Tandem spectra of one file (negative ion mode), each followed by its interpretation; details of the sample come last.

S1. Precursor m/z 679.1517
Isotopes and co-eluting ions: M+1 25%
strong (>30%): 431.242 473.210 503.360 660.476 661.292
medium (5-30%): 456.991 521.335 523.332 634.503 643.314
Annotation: Ion formula probably C30H31O18-. This scan alone may not settle the call. Much of the strong signal is not assigned to this ion. RT 42.1 min. CE 35.

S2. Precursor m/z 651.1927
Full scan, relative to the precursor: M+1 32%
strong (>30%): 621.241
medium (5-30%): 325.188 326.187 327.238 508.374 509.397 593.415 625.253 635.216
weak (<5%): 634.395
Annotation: Ion formula probably C30H35O16-. This scan alone may not settle the call. Much of the strong signal is not assigned to this ion. RT 42.6 min. CE 35.

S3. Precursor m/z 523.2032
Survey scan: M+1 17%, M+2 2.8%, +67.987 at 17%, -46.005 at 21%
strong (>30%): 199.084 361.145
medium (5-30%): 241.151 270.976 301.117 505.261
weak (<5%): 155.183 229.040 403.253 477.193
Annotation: Ion formula probably C22H35O14-. This ion alone may not settle the call. Much of the strong signal is not assigned to this ion. RT 42.4 min. CE 35.

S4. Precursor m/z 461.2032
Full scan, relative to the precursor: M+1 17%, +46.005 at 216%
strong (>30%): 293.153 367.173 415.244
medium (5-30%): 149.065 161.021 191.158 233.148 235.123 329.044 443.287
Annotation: Ion formula probably C21H33O11-. This ion alone may not settle the call. Much of the strong signal is not assigned to this ion. RT 41.5 min. CE 35.

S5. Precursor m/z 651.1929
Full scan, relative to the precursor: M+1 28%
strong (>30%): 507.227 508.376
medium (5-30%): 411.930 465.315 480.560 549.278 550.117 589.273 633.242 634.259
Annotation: Ion formula probably C30H35O16-. This scan alone may not settle the call. Much of the strong signal is not assigned to this ion. RT 42.6 min. CE 35.

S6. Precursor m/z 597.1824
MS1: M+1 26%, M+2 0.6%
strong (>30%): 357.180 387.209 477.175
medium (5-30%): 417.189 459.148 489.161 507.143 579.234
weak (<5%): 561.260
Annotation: Ion formula probably C27H33O15-. This scan alone may not settle the call. RT 42.5 min. CE 35.

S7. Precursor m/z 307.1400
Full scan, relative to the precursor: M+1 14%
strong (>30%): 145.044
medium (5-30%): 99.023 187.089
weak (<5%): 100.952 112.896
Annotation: Ion formula probably C13H23O8-. This scan alone may not settle the call. Much of the strong signal is not assigned to this ion. RT 41.8 min. CE 35.

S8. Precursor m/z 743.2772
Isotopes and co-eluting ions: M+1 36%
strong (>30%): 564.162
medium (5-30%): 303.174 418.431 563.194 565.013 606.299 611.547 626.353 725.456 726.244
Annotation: Ion formula probably C34H47O18-. This scan alone may not settle the call. Much of the strong signal is not assigned to this ion. RT 42.7 min. CE 35.

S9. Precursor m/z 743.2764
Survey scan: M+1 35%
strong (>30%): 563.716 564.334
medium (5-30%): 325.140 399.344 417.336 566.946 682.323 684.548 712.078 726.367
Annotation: Ion formula probably C34H47O18-. Much of the strong signal is not assigned to this ion. RT 42.6 min. CE 35.

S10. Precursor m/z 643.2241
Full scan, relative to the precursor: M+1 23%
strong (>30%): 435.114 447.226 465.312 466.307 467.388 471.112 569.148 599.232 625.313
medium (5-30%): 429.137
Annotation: Ion formula probably C29H39O16-. This scan alone may not settle the call. RT 41.6 min. CE 35.

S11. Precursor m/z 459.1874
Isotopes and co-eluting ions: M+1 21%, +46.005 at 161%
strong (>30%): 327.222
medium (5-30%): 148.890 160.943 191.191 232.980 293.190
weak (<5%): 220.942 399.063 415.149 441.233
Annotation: Ion formula probably C21H31O11-. This ion alone may not settle the call. Much of the strong signal is not assigned to this ion. RT 42.5 min. CE 35.

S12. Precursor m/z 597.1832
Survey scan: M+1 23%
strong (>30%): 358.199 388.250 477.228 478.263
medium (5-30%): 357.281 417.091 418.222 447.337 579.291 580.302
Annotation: Ion formula probably C27H33O15-. This scan alone may not settle the call. Much of the strong signal is not assigned to this ion. RT 42.7 min. CE 35.

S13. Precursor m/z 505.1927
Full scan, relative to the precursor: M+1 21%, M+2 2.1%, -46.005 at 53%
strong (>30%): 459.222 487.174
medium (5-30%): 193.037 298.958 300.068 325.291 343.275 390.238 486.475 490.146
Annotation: Ion formula probably C22H33O13-. This scan alone may not settle the call. Much of the strong signal is not assigned to this ion. RT 42.4 min. CE 35.

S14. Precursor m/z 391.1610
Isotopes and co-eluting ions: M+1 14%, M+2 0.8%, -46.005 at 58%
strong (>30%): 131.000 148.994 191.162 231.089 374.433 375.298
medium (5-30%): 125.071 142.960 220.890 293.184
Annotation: Neutral losses: H3PO4 to 293.184. No formula scored well. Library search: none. RT 42.1 min. CE 35.

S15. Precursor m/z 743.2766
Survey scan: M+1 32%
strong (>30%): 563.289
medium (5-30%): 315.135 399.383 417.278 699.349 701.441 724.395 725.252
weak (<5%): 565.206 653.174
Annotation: Ion formula probably C34H47O18-. This scan alone may not settle the call. Confidence 0.74. RT 42.6 min. CE 35.
Fragment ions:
  563.289: C30H43O10- (loss of C4H4O8)

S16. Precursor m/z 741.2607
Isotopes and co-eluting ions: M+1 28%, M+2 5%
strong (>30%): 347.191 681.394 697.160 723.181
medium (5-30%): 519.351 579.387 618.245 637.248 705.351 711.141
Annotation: Ion formula probably C34H45O18-. Much of the strong signal is not assigned to this ion. RT 41.7 min. CE 35.

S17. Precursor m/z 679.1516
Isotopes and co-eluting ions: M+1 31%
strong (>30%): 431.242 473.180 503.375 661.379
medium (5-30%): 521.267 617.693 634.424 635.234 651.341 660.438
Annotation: Ion formula probably C30H31O18-. Much of the strong signal is not assigned to this ion. RT 42.1 min. CE 35.

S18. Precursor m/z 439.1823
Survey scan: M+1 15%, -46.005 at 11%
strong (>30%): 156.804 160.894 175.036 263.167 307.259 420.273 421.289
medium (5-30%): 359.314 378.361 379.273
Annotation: Ion formula probably C18H31O12-. This scan alone may not settle the call. Much of the strong signal is not assigned to this ion. RT 41.8 min. CE 35.

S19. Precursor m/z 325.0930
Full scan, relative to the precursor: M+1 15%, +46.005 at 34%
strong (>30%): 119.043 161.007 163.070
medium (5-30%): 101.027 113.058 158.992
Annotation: Ion formula probably C15H17O8-. This ion alone may not settle the call. Much of the strong signal is not assigned to this ion. RT 42.4 min. CE 35.

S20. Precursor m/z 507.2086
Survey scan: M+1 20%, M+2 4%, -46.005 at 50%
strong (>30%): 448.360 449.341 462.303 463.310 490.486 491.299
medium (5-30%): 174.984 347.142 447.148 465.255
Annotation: Ion formula probably C22H35O13-. This scan alone may not settle the call. Much of the strong signal is not assigned to this ion. RT 41.6 min. CE 35.

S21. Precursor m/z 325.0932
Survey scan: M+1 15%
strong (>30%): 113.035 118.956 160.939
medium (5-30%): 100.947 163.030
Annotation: Ion formula probably C15H17O8-. This scan alone may not settle the call. Much of the strong signal is not assigned to this ion. RT 41.7 min. CE 35.

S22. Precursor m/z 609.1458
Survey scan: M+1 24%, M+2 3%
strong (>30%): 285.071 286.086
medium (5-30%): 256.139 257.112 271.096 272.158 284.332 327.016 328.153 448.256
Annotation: Composition C27H29O16-; not identified further. RT 42.2 min. CE 35.

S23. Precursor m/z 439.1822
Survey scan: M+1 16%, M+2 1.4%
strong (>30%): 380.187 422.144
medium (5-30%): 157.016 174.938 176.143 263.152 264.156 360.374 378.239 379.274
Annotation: Ion formula probably C18H31O12-. This scan alone may not settle the call. RT 42.0 min. CE 35.

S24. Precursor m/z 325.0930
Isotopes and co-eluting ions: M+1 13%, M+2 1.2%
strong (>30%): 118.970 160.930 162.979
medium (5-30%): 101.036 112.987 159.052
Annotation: Ion formula probably C15H17O8-. This ion alone may not settle the call. Much of the strong signal is not assigned to this ion. RT 42.5 min. CE 35.

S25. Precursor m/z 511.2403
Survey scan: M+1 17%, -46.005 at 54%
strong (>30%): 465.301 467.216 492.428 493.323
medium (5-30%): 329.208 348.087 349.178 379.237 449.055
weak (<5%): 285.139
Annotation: Ion formula probably C22H39O13-. This scan alone may not settle the call. Much of the strong signal is not assigned to this ion. RT 42.0 min. CE 35.

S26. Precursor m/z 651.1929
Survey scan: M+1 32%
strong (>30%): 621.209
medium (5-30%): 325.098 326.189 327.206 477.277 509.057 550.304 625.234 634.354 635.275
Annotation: Ion formula probably C30H35O16-. Much of the strong signal is not assigned to this ion. RT 42.6 min. CE 35.

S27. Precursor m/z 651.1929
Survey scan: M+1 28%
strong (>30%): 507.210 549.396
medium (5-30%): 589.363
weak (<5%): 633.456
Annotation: Ion formula probably C30H35O16-. This scan alone may not settle the call. Much of the strong signal is not assigned to this ion. RT 42.5 min. CE 35.

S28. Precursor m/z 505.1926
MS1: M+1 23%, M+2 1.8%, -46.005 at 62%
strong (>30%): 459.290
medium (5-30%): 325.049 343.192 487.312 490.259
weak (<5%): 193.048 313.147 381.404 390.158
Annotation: Ion formula probably C22H33O13-. This scan alone may not settle the call. Much of the strong signal is not assigned to this ion. RT 42.5 min. CE 35.

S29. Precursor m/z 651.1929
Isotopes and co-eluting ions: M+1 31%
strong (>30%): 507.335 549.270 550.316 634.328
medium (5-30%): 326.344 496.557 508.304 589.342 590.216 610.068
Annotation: Ion formula probably C30H35O16-. Much of the strong signal is not assigned to this ion. RT 42.6 min. CE 35.

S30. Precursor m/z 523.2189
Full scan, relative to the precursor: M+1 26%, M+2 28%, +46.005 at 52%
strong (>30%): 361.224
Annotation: Ion formula probably C26H35O11-. This scan alone may not settle the call. RT 42.0 min. CE 35.

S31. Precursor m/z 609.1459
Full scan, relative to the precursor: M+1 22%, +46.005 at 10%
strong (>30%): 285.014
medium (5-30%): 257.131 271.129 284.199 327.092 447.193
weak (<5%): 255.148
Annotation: Composition C27H29O16-; not identified further. This scan alone may not settle the call. Much of the strong signal is not assigned to this ion. RT 42.1 min. CE 35.

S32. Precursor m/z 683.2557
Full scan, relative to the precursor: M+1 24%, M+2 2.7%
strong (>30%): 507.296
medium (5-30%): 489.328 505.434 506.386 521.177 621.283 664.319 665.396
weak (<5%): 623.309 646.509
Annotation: Ion formula probably C32H43O16-. This ion alone may not settle the call. RT 42.0 min. CE 35.

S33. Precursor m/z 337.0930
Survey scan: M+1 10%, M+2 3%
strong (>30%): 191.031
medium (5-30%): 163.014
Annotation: Ion formula probably C16H17O8-. This scan alone may not settle the call. Much of the strong signal is not assigned to this ion. RT 41.9 min. CE 35.

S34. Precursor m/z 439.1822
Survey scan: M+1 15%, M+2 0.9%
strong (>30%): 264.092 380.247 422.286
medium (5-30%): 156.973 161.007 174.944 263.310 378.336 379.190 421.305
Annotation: Ion formula probably C18H31O12-. This scan alone may not settle the call. Much of the strong signal is not assigned to this ion. RT 41.9 min. CE 35.

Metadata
Listed for the study as a whole: Petroselinum crispum, blank sample
Instrument: LTQ-FT (Thermo Fisher Scientific)
Sample: organism: Petroselinum crispum; cultivar: Paramount; tissue: shoot
Dataset: LC-MS analysis of parsley
Repository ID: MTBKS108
